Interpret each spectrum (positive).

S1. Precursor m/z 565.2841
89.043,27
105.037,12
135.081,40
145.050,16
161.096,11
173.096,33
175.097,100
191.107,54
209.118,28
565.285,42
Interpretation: By mass alone: 135.081 C9H11O+. No confident formula. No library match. RT = 366 s

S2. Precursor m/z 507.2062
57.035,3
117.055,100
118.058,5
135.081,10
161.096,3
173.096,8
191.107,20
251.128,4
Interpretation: By mass alone: 135.081 C9H11O+, 117.055 C5H9O3+. No confident formula. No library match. RT = 363 s

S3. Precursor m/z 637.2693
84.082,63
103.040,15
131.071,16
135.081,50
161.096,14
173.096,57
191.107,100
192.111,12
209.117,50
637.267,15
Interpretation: By mass alone: 135.081 C9H11O+, 131.071 C6H11O3+, 103.040 C4H7O3+, 84.082 C5H10N+. Often a marker: 84.082 (lysine or pipecolate immonium); isomers are possible. No confident formula. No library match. RT = 367 s

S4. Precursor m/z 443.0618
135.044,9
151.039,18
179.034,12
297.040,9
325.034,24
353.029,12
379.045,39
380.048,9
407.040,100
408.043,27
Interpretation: No confident formula. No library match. RT = 361 s

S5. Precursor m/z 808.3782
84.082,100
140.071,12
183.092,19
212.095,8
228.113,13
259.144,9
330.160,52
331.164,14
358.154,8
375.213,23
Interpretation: By mass alone: 84.082 C5H10N+. Often a marker: 84.082 (lysine or pipecolate immonium); isomers are possible. No confident formula. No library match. RT = 358 s

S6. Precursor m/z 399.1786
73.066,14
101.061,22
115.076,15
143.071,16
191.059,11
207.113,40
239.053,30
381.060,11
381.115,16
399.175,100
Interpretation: By mass alone: 115.076 C6H11O2+, 101.061 C5H9O2+. No confident formula. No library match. RT = 359 s

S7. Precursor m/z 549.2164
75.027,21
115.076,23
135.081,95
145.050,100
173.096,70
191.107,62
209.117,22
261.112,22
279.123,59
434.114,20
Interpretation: By mass alone: 135.081 C9H11O+, 115.076 C6H11O2+. No confident formula. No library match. RT = 370 s

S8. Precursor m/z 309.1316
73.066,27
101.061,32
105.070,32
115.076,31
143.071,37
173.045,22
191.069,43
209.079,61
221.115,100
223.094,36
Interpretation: By mass alone: 115.076 C6H11O2+, 105.070 C8H9+, 101.061 C5H9O2+. No confident formula. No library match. RT = 362 s

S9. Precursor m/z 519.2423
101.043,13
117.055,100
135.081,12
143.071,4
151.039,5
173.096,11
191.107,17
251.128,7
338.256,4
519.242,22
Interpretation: By mass alone: 135.081 C9H11O+, 117.055 C5H9O3+. Tentative formulas, best first: C29H35N4O3S+ (score 0.10, explains 86%). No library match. RT = 364 s

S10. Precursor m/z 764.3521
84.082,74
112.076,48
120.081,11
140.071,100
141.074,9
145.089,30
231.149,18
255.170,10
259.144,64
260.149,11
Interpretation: By mass alone: 140.071 C7H10NO2+, 120.081 C8H10N+, 112.076 C6H10NO+, 84.082 C5H10N+. Often a marker: 84.082 (lysine or pipecolate immonium); isomers are possible. No confident formula. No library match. RT = 364 s

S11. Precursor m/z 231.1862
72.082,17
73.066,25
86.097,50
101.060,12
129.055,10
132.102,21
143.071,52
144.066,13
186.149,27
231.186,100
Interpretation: By mass alone: 86.097 C5H12N+. Often a marker: 86.097 (leucine or isoleucine immonium); isomers are possible. No confident formula. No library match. RT = 362 s

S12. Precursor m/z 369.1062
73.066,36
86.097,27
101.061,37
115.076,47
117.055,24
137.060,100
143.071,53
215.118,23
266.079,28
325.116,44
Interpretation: By mass alone: 117.055 C5H9O3+, 115.076 C6H11O2+, 101.061 C5H9O2+, 86.097 C5H12N+. Often a marker: 86.097 (leucine or isoleucine immonium); isomers are possible. No confident formula. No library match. RT = 366 s

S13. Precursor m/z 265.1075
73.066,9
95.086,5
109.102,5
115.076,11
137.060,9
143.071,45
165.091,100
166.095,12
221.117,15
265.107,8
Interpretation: Main product ions: 221.117 C13H17O3+, 165.091 C10H13O2+, 137.060 C8H9O2+, 115.076 C6H11O2+, 95.086 C7H11+, 73.066 C4H9O+. Ion formula probably C14H17O5+. RT = 366 s

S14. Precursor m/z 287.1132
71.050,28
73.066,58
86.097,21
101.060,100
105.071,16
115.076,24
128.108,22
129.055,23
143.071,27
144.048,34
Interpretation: By mass alone: 129.055 C6H9O3+, 128.108 C7H14NO+, 115.076 C6H11O2+, 101.060 C5H9O2+, 86.097 C5H12N+. Often a marker: 86.097 (leucine or isoleucine immonium); isomers are possible. No confident formula. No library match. RT = 369 s

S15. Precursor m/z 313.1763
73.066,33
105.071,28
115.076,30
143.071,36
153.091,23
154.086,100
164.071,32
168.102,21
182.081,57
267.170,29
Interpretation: By mass alone: 115.076 C6H11O2+, 105.071 C8H9+. Tentative formulas, best first: C15H25N2O5+ (score 0.57, explains 75%). The first would be C15H24N2O5 as [M+H]+. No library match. RT = 369 s

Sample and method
Sample origin: Fusarium fujikuroi
Instrument: Q Exactive
This injection: medium: high-nitrogen ICI medium (60 mM NH4NO3); material: culture extract; treatment: conditioned medium of R. solanacearum GMI1000 (ralsolamycin producer)
Dataset: Fusarium
MassIVE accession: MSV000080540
